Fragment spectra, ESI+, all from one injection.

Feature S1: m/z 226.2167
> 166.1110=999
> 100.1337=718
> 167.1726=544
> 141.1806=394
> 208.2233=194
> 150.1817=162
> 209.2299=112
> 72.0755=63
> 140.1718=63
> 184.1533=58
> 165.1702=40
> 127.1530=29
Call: Tentative composition C14H28NO+. This scan alone may not settle the call. Much of the strong signal is not assigned to this ion. It comes off at 30.7 min.

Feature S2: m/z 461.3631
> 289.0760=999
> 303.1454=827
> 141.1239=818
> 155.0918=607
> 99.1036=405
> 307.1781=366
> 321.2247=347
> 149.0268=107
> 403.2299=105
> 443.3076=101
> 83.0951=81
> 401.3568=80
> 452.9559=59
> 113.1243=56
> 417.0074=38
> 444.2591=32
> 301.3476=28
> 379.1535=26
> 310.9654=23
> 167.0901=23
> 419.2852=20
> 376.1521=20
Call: Tentative composition C29H49O4+. Another ion of the same compound would help confirm this. Much of the strong signal is not assigned to this ion. It comes off at 30.5 min.

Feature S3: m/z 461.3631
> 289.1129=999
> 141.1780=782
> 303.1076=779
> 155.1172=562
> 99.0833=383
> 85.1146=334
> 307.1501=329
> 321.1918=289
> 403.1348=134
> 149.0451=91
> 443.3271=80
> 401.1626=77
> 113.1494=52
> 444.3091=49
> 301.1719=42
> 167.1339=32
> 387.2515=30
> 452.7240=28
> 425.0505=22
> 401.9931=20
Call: Tentative composition C29H49O4+. Another ion of the same compound would help confirm this. Much of the strong signal is not assigned to this ion. It comes off at 29.6 min.

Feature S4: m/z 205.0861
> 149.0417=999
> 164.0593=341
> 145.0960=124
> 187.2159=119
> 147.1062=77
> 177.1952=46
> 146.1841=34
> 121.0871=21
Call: Tentative composition C12H13O3+. This scan alone may not settle the call. Much of the strong signal is not assigned to this ion. It comes off at 30.8 min.

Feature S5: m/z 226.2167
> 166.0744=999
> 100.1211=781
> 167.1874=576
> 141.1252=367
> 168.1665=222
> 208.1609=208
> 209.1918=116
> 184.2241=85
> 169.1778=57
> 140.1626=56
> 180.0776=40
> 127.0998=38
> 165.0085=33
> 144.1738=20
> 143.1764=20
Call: Tentative composition C14H28NO+. This scan alone may not settle the call. Much of the strong signal is not assigned to this ion. It comes off at 30.4 min.

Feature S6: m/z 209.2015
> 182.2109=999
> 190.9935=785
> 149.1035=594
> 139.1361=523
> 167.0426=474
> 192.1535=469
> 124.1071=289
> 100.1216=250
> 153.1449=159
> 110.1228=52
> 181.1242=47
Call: Tentative composition C13H25N2+. This scan alone may not settle the call. It comes off at 31.7 min.

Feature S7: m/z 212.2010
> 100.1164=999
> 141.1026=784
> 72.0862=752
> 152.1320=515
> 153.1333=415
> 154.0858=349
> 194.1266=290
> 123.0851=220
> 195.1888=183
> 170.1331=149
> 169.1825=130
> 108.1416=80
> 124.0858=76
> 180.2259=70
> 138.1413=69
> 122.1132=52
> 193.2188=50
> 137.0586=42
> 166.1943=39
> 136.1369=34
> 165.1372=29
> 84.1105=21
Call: Tentative composition C13H26NO+. Much of the strong signal is not assigned to this ion. It comes off at 29.7 min.

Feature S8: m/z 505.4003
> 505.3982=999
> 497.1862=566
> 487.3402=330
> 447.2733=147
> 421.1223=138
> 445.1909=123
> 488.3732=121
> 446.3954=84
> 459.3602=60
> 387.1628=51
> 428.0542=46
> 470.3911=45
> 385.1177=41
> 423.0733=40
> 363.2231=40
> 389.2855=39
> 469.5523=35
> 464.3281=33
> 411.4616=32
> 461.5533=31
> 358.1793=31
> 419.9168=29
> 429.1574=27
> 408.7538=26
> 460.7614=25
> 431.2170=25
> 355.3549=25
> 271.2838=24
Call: Tentative composition C30H53N2O4+. This scan alone may not settle the call. It comes off at 31.8 min.

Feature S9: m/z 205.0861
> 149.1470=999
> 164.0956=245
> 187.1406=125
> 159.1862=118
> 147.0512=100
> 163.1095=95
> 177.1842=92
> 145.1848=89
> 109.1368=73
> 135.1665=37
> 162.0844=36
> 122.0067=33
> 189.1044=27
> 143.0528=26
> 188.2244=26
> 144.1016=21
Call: Tentative composition C12H13O3+. This scan alone may not settle the call. Much of the strong signal is not assigned to this ion. It comes off at 31.8 min.

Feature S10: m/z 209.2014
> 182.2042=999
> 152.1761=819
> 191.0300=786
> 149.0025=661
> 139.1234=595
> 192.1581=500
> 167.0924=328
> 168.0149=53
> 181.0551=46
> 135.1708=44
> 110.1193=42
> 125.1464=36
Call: Likely siloxane background ion. This scan alone may not settle the call. It comes off at 31.3 min.

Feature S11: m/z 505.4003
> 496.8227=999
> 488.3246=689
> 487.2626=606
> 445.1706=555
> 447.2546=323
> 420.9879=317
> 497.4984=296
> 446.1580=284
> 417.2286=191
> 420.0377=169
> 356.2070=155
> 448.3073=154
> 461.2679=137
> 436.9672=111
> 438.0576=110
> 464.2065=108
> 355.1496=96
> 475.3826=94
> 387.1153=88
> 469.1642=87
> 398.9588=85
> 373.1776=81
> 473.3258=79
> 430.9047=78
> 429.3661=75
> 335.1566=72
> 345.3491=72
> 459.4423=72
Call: Tentative composition C30H53N2O4+. This scan alone may not settle the call. It comes off at 29.8 min.

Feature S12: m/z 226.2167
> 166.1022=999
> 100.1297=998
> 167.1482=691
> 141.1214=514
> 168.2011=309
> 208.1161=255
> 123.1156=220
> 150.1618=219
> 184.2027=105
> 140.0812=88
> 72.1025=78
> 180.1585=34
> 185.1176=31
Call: Tentative composition C14H28NO+. This scan alone may not settle the call. Much of the strong signal is not assigned to this ion. It comes off at 29.8 min.

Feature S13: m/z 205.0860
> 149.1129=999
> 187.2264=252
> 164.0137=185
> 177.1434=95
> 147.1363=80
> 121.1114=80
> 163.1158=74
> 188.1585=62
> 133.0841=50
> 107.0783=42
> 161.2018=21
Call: Tentative composition C12H13O3+. This scan alone may not settle the call. Much of the strong signal is not assigned to this ion. It comes off at 29.7 min.

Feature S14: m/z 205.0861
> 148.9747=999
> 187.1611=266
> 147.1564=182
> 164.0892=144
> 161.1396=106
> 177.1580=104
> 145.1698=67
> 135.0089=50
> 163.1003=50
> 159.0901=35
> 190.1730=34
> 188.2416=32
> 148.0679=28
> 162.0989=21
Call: Tentative composition C12H13O3+. This scan alone may not settle the call. Much of the strong signal is not assigned to this ion. It comes off at 31.4 min.

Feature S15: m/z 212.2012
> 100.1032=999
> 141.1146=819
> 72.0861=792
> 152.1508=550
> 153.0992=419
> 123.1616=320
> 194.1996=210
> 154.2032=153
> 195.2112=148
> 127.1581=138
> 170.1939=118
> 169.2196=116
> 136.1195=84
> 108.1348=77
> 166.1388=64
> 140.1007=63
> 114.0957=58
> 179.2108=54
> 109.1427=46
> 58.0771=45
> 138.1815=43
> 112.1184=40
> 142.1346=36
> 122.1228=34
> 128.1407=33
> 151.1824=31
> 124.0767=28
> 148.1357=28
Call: Tentative composition C13H26NO+. It comes off at 30.4 min.

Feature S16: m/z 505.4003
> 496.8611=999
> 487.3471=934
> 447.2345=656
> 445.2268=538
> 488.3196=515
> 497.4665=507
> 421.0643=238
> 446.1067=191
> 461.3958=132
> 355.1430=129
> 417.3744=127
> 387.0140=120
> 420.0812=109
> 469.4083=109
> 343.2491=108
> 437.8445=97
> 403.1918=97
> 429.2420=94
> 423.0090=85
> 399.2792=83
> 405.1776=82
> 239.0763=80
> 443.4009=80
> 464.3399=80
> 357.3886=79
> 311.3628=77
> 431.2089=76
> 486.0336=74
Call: Tentative composition C30H53N2O4+. This scan alone may not settle the call. It comes off at 30.5 min.

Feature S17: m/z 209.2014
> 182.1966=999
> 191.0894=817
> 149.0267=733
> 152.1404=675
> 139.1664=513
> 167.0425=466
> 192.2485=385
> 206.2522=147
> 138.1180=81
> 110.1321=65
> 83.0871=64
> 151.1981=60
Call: Composition C13H25N2+; not identified further. This scan alone may not settle the call. It comes off at 29.8 min.

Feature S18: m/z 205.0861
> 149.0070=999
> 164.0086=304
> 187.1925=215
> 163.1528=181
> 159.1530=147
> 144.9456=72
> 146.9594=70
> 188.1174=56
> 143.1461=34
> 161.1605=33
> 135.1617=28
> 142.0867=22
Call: Tentative composition C12H13O3+. This scan alone may not settle the call. Much of the strong signal is not assigned to this ion. It comes off at 30.1 min.

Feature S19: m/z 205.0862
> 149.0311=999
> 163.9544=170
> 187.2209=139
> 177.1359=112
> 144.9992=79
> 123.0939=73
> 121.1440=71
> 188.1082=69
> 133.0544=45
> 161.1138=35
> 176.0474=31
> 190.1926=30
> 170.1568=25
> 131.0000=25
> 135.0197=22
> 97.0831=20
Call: Tentative composition C12H13O3+. This scan alone may not settle the call. Much of the strong signal is not assigned to this ion. It comes off at 30.4 min.

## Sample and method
Instrument: LTQ Velos ETD
Method: LC-MS/MS lipidomics, positive mode
Run type: pooled QC
Title: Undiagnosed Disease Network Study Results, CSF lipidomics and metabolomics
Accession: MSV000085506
